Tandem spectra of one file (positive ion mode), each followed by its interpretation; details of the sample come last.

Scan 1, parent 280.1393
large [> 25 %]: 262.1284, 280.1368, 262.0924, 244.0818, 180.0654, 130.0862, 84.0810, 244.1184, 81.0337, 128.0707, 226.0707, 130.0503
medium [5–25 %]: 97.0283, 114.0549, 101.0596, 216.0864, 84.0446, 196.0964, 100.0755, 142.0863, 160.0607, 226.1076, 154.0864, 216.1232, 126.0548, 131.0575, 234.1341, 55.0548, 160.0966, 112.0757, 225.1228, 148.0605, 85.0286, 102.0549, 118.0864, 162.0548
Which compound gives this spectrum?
Losses from the precursor: H2O to 262.1284, 2 H2O to 244.1184, 3 H2O to 226.1076, C6H12O6 to 100.0755. Small ions: 160.0966 C7H14NO3+, 160.0607 C6H10NO4+, 148.0605 C5H10NO4+, 142.0863 C7H12NO2+, 130.0862 C6H12NO2+, 130.0503 C5H8NO3+, 128.0707 C6H10NO2+, 118.0864 C5H12NO2+, 114.0549 C5H8NO2+, 112.0757 C6H10NO+, 102.0549 C4H8NO2+, 101.0596 C5H9O2+, 100.0755 C5H10NO+, 85.0286 C4H5O2+, 84.0810 C5H10N+, 84.0446 C4H6NO+. RT 21 s.

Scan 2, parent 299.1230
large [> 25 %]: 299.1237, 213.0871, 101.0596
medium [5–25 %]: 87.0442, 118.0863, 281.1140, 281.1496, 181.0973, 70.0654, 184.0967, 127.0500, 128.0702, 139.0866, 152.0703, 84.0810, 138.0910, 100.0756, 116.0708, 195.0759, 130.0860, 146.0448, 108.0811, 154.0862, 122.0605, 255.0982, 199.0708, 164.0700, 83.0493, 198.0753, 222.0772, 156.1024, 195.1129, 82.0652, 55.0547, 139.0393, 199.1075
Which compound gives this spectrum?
Best ion formula, uncertain: C13H19N2O6+. This ion alone may not settle the call. RT 25 s.
Assigned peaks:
  55.0547 C4H7+
  70.0654 C4H8N+
  82.0652 C5H8N+
  83.0493 C5H7O+
  84.0810 C5H10N+
  87.0442 C4H7O2+
  100.0756 C5H10NO+
  101.0596 C5H9O2+
  108.0811 C7H10N+
  116.0708 C5H10NO2+
  118.0863 C5H12NO2+
  122.0605 C7H8NO+
  127.0500 C5H7N2O2+
  128.0702 C6H10NO2+
  130.0860 C6H12NO2+
  138.0910 C8H12NO+
  139.0393 C7H7O3+
  139.0866 C7H11N2O+
  146.0448 C5H8NO4+
  152.0703 C8H10NO2+
  154.0862 C8H12NO2+
  156.1024 C8H14NO2+
  164.0700 C9H10NO2+
  181.0973 C9H13N2O2+
  184.0967 C9H14NO3+
  195.0759 C9H11N2O3+
  195.1129 C10H15N2O2+
  198.0753 C9H12NO4+
  199.0708 C8H11N2O4+
  199.1075 C9H15N2O3+
  213.0871 C9H13N2O4+
  255.0982 C11H15N2O5+
  281.1140 C13H17N2O5+
  299.1237 C13H19N2O6+ precursor

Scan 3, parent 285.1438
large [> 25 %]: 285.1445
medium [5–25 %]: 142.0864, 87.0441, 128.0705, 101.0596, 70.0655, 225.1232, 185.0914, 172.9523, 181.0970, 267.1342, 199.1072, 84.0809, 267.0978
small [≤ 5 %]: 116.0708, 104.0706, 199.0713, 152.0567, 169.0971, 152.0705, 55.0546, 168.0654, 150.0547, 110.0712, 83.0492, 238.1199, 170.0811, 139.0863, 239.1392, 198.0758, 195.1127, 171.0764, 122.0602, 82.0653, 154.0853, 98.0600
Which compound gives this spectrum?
Best ion formula, uncertain: C13H21N2O5+. A better scan would help confirm this. RT 22 s.
Assigned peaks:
  55.0546 C4H7+
  70.0655 C4H8N+
  82.0653 C5H8N+
  83.0492 C5H7O+
  84.0809 C5H10N+
  87.0441 C4H7O2+
  98.0600 C5H8NO+
  101.0596 C5H9O2+
  104.0706 C4H10NO2+
  116.0708 C5H10NO2+
  122.0602 C7H8NO+
  128.0705 C6H10NO2+
  139.0863 C7H11N2O+
  142.0864 C7H12NO2+
  150.0547 C8H8NO2+
  152.0705 C8H10NO2+
  154.0853 C8H12NO2+
  168.0654 C8H10NO3+
  169.0971 C8H13N2O2+
  170.0811 C8H12NO3+
  171.0764 C7H11N2O3+
  181.0970 C9H13N2O2+
  185.0914 C8H13N2O3+
  195.1127 C10H15N2O2+
  198.0758 C9H12NO4+
  199.0713 C8H11N2O4+
  199.1072 C9H15N2O3+
  225.1232 C11H17N2O3+
  239.1392 C12H19N2O3+
  267.1342 C13H19N2O4+
  285.1445 C13H21N2O5+ precursor

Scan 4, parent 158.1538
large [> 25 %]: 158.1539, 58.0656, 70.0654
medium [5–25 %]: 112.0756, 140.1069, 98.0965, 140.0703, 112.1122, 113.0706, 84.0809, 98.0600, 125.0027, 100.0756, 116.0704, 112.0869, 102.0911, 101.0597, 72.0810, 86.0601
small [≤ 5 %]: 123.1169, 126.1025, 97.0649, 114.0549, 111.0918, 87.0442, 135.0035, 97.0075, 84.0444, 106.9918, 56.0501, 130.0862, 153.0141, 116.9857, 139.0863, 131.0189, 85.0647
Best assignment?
Tentatively 2,2,6,6-Tetramethyl-4-piperidinol, CC1(C)CC(O)CC(C)(C)N1 (C9H19NO, [M+H]+). RT 22 s.
Ranked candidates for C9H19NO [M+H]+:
  0.63 2,2,6,6-Tetramethyl-4-piperidinol, CC1(C)CC(O)CC(C)(C)N1
  0.37 other
Assigned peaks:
  56.0501 C3H6N+
  58.0656 C3H8N+
  70.0654 C4H8N+
  72.0810 C4H10N+
  84.0809 C5H10N+
  85.0647 C5H9O+
  86.0601 C4H8NO+
  98.0965 C6H12N+
  100.0756 C5H10NO+
  102.0911 C5H12NO+
  112.1122 C7H14N+
  123.1169 C9H15+
  158.1539 C9H20NO+ precursor

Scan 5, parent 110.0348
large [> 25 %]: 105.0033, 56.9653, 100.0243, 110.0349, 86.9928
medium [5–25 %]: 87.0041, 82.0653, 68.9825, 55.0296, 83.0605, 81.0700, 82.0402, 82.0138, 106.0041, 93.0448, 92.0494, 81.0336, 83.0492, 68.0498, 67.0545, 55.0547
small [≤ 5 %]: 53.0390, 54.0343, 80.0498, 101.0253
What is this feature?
Composition C4H4N3O+; not identified further. May be an in-source fragment. Much of the strong signal is not assigned to this ion. RT 22 s.

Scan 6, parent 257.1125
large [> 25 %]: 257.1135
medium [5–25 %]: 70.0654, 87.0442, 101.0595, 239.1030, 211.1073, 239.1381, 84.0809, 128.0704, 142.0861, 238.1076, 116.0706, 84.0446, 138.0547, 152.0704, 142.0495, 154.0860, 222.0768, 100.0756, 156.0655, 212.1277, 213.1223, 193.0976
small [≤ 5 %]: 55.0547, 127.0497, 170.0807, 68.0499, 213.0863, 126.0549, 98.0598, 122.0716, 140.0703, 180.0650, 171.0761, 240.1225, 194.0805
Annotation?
Best ion formula, uncertain: C11H17N2O5+. A better scan would help confirm this. RT 22 s.
Assigned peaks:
  55.0547 C4H7+
  68.0499 C4H6N+
  70.0654 C4H8N+
  84.0446 C4H6NO+
  84.0809 C5H10N+
  87.0442 C4H7O2+
  98.0598 C5H8NO+
  100.0756 C5H10NO+
  101.0595 C5H9O2+
  116.0706 C5H10NO2+
  126.0549 C6H8NO2+
  127.0497 C5H7N2O2+
  128.0704 C6H10NO2+
  138.0547 C7H8NO2+
  140.0703 C7H10NO2+
  142.0495 C6H8NO3+
  142.0861 C7H12NO2+
  152.0704 C8H10NO2+
  154.0860 C8H12NO2+
  156.0655 C7H10NO3+
  170.0807 C8H12NO3+
  171.0761 C7H11N2O3+
  180.0650 C9H10NO3+
  193.0976 C10H13N2O2+
  194.0805 C10H12NO3+
  211.1073 C10H15N2O3+
  213.0863 C9H13N2O4+
  222.0768 C11H12NO4+
  239.1030 C11H15N2O4+
  257.1135 C11H17N2O5+ precursor

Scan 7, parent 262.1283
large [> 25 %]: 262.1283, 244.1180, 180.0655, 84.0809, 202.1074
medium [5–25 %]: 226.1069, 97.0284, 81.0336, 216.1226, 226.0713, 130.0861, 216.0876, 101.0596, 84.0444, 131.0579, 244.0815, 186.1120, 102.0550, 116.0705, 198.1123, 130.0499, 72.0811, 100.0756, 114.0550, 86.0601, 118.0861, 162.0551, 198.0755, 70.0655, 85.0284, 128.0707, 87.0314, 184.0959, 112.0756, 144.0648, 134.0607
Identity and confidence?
Ion C11H20NO6+, likely [M+H]+ of C11H19NO6; structure open. RT 20 s.
Assigned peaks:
  70.0655 C4H8N+
  72.0811 C4H10N+
  81.0336 C5H5O+
  84.0444 C4H6NO+
  84.0809 C5H10N+
  85.0284 C4H5O2+
  86.0601 C4H8NO+
  97.0284 C5H5O2+
  100.0756 C5H10NO+
  101.0596 C5H9O2+
  102.0550 C4H8NO2+
  112.0756 C6H10NO+
  114.0550 C5H8NO2+
  116.0705 C5H10NO2+
  118.0861 C5H12NO2+
  128.0707 C6H10NO2+
  130.0499 C5H8NO3+
  130.0861 C6H12NO2+
  134.0607 C8H8NO+
  144.0648 C6H10NO3+
  162.0551 C9H8NO2+
  180.0655 C9H10NO3+
  184.0959 C9H14NO3+
  186.1120 C9H16NO3+
  198.0755 C9H12NO4+
  198.1123 C10H16NO3+
  202.1074 C9H16NO4+
  216.1226 C10H18NO4+
  226.1069 C11H16NO4+
  244.1180 C11H18NO5+
  262.1283 C11H20NO6+ precursor

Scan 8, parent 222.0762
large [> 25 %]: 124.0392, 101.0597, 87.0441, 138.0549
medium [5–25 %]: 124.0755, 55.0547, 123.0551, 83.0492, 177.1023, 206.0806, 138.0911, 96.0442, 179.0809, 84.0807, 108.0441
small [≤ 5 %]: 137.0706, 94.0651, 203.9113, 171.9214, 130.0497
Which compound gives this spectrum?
Best ion formula, uncertain: C11H12NO4+. RT 21 s.
Assigned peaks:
  55.0547 C4H7+
  83.0492 C5H7O+
  87.0441 C4H7O2+
  94.0651 C6H8N+
  96.0442 C5H6NO+
  101.0597 C5H9O2+
  108.0441 C6H6NO+
  124.0392 C6H6NO2+
  124.0755 C7H10NO+
  130.0497 C5H8NO3+
  138.0549 C7H8NO2+
  138.0911 C8H12NO+

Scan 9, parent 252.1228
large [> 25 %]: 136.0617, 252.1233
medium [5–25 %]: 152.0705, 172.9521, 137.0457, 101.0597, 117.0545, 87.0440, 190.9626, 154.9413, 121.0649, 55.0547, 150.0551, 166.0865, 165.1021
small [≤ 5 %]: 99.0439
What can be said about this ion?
Best ion formula, uncertain: C13H18NO4+. A better scan would help confirm this. RT 25 s.

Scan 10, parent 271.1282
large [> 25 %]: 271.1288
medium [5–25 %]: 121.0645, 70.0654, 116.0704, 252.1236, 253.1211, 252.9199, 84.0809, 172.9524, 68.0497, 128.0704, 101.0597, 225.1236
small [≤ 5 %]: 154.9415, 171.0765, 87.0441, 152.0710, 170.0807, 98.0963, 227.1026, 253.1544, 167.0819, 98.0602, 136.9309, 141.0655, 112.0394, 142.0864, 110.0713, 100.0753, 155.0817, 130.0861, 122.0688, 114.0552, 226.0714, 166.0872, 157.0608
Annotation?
Best ion formula, uncertain: C12H19N2O5+. RT 24 s.
Assigned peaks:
  68.0497 C4H6N+
  70.0654 C4H8N+
  84.0809 C5H10N+
  87.0441 C4H7O2+
  98.0602 C5H8NO+
  98.0963 C6H12N+
  100.0753 C5H10NO+
  101.0597 C5H9O2+
  112.0394 C5H6NO2+
  114.0552 C5H8NO2+
  116.0704 C5H10NO2+
  121.0645 C8H9O+
  128.0704 C6H10NO2+
  130.0861 C6H12NO2+
  141.0655 C6H9N2O2+
  142.0864 C7H12NO2+
  152.0710 C8H10NO2+
  155.0817 C7H11N2O2+
  157.0608 C6H9N2O3+
  166.0872 C9H12NO2+
  167.0819 C8H11N2O2+
  170.0807 C8H12NO3+
  171.0765 C7H11N2O3+
  225.1236 C11H17N2O3+
  226.0714 C10H12NO5+
  227.1026 C10H15N2O4+
  271.1288 C12H19N2O5+ precursor

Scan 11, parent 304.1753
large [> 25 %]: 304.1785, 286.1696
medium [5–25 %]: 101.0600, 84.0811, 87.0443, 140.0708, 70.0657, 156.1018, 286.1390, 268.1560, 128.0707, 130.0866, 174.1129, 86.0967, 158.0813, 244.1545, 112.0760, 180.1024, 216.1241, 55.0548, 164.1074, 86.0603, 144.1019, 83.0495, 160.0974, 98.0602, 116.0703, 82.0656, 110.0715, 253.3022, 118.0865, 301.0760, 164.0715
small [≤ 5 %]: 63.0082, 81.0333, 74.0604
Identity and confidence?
Losses from the precursor: C2H4O2 to 244.1545. Small ions: 174.1129 C8H16NO3+, 164.1074 C10H14NO+, 158.0813 C7H12NO3+, 156.1018 C8H14NO2+, 144.1019 C7H14NO2+, 140.0708 C7H10NO2+, 130.0866 C6H12NO2+, 128.0707 C6H10NO2+, 118.0865 C5H12NO2+, 116.0703 C5H10NO2+, 112.0760 C6H10NO+, 110.0715 C5H8N3+, 101.0600 C5H9O2+, 98.0602 C5H8NO+, 87.0443 C4H7O2+, 86.0967 C5H12N+, 86.0603 C4H8NO+, 84.0811 C5H10N+, 83.0495 C5H7O+, 82.0656 C5H8N+, 81.0333 C5H5O+, 74.0604 C3H8NO+. RT 26 s.

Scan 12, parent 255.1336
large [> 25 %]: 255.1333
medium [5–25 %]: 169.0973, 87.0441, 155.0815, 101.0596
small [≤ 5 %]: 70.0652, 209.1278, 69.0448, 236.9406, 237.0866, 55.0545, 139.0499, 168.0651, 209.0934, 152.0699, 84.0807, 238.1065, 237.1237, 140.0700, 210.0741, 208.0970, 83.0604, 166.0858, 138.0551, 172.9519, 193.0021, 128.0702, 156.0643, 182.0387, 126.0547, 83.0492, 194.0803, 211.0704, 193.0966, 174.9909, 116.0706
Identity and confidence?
Composition C12H19N2O4+; not identified further. A better scan would help confirm this. RT 24 s.
Assigned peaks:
  55.0545 C4H7+
  69.0448 C3H5N2+
  70.0652 C4H8N+
  83.0492 C5H7O+
  83.0604 C4H7N2+
  84.0807 C5H10N+
  87.0441 C4H7O2+
  101.0596 C5H9O2+
  116.0706 C5H10NO2+
  126.0547 C6H8NO2+
  128.0702 C6H10NO2+
  138.0551 C7H8NO2+
  139.0499 C6H7N2O2+
  140.0700 C7H10NO2+
  152.0699 C8H10NO2+
  155.0815 C7H11N2O2+
  166.0858 C9H12NO2+
  168.0651 C8H10NO3+
  169.0973 C8H13N2O2+
  193.0966 C10H13N2O2+
  194.0803 C10H12NO3+
  208.0970 C11H14NO3+
  209.1278 C11H17N2O2+
  211.0704 C9H11N2O4+
  237.1237 C12H17N2O3+
  238.1065 C12H16NO4+
  255.1333 C12H19N2O4+ precursor

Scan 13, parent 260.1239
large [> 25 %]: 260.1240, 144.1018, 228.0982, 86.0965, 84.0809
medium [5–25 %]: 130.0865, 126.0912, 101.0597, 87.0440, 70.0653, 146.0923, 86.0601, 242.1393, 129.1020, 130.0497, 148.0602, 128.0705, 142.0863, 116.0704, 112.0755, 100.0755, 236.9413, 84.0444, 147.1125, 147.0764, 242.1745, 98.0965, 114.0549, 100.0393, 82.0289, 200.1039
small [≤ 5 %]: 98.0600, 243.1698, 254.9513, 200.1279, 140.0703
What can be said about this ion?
Ion C10H18N3O5+, likely [M+H]+ of C10H17N3O5; structure open. Likely class: Carboxylic acids and derivatives. RT 24 s.
Assigned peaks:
  70.0653 C4H8N+
  82.0289 C4H4NO+
  84.0444 C4H6NO+
  84.0809 C5H10N+
  86.0601 C4H8NO+
  86.0965 C5H12N+
  87.0440 C4H7O2+
  98.0600 C5H8NO+
  98.0965 C6H12N+
  100.0393 C4H6NO2+
  100.0755 C5H10NO+
  101.0597 C5H9O2+
  112.0755 C6H10NO+
  114.0549 C5H8NO2+
  116.0704 C5H10NO2+
  126.0912 C7H12NO+
  128.0705 C6H10NO2+
  129.1020 C6H13N2O+
  130.0497 C5H8NO3+
  130.0865 C6H12NO2+
  140.0703 C7H10NO2+
  142.0863 C7H12NO2+
  144.1018 C7H14NO2+
  146.0923 C5H12N3O2+
  147.0764 C5H11N2O3+
  147.1125 C6H15N2O2+
  148.0602 C5H10NO4+
  228.0982 C9H14N3O4+
  260.1240 C10H18N3O5+ precursor

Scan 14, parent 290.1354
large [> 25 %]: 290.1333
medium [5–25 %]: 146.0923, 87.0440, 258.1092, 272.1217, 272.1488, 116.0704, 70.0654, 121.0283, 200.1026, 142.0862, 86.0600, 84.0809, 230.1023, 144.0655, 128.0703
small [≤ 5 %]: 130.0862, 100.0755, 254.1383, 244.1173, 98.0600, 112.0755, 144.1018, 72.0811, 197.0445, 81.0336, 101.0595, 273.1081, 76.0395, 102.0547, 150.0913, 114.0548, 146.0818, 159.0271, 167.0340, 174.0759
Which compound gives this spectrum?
Losses from the precursor: NH3 to 273.1081, CH4O to 258.1092. Small ions: 174.0759 C7H12NO4+, 150.0913 C9H12NO+, 146.0923 C5H12N3O2+, 144.1018 C7H14NO2+, 144.0655 C6H10NO3+, 142.0862 C7H12NO2+, 130.0862 C6H12NO2+, 128.0703 C6H10NO2+, 116.0704 C5H10NO2+, 114.0548 C5H8NO2+, 112.0755 C6H10NO+, 102.0547 C4H8NO2+, 101.0595 C5H9O2+, 100.0755 C5H10NO+, 98.0600 C5H8NO+, 87.0440 C4H7O2+, 86.0600 C4H8NO+, 84.0809 C5H10N+, 81.0336 C5H5O+, 76.0395 C2H6NO2+, 72.0811 C4H10N+, 70.0654 C4H8N+. RT 20 s.

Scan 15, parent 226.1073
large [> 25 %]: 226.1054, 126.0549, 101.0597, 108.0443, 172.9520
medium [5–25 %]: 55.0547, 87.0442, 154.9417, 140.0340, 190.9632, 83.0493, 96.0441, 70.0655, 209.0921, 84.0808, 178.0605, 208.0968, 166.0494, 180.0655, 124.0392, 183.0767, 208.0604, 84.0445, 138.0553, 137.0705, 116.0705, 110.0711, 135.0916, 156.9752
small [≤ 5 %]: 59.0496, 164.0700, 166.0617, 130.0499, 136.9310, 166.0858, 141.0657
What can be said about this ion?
Formula candidates: C11H16NO4+ 0.78. The first would be C11H15NO4 as [M+H]+. Under C11H16NO4+: fragment formulas: 208.0968 C11H14NO3+, 180.0655 C9H10NO3+, 166.0858 C9H12NO2+, 166.0494 C8H8NO3+, 164.0700 C9H10NO2+, 140.0340 C6H6NO3+, 138.0553 C7H8NO2+, 130.0499 C5H8NO3+, 126.0549 C6H8NO2+, 124.0392 C6H6NO2+, 116.0705 C5H10NO2+, 108.0443 C6H6NO+, 101.0597 C5H9O2+, 96.0441 C5H6NO+, 87.0442 C4H7O2+, 84.0808 C5H10N+, 84.0445 C4H6NO+, 83.0493 C5H7O+, 70.0655 C4H8N+, 59.0496 C3H7O+, 55.0547 C4H7+. RT 19 s.

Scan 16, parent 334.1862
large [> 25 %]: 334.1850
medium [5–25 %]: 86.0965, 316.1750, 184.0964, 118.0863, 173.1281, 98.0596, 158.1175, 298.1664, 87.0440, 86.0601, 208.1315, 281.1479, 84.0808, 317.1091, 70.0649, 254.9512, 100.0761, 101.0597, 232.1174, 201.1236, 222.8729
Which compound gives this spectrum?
Best ion formula, uncertain: C15H28NO7+. A better scan would help confirm this. RT 26 s.
Assigned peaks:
  70.0649 C4H8N+
  84.0808 C5H10N+
  86.0601 C4H8NO+
  86.0965 C5H12N+
  87.0440 C4H7O2+
  98.0596 C5H8NO+
  100.0761 C5H10NO+
  101.0597 C5H9O2+
  118.0863 C5H12NO2+
  158.1175 C8H16NO2+
  184.0964 C9H14NO3+
  232.1174 C10H18NO5+
  316.1750 C15H26NO6+
  334.1850 C15H28NO7+ precursor

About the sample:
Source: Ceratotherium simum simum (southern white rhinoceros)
Acquired on: Q Exactive
Extract: methanol-water (1:1)
Method: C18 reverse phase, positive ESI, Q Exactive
Setting: zoo
Material: feces
Health: healthy
Latitude and longitude as deposited: 32.88 N, 117.23 W
Sex: female
Data set: SD Zoo - Rhino fecal samples 2019
Tags: Rhino, fecal
